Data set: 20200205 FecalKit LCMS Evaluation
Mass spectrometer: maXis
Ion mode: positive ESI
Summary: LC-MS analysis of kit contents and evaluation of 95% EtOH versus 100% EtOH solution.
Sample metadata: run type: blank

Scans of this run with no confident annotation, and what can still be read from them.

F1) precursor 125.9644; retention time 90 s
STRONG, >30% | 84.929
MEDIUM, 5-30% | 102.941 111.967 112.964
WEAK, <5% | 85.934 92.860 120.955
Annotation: Likely inorganic or metal-containing ion. Estimated probability 0.80.

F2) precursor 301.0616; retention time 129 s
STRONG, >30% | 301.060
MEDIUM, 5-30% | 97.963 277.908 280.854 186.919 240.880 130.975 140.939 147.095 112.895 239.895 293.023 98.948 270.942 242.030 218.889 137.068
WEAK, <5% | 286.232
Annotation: Likely inorganic or metal-containing ion. Estimated probability 0.65.

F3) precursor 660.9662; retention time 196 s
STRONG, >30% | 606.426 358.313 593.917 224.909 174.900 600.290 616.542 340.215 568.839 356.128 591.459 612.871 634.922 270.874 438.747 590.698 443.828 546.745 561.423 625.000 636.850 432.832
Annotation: Likely inorganic or metal-containing ion. Estimated probability 0.65.
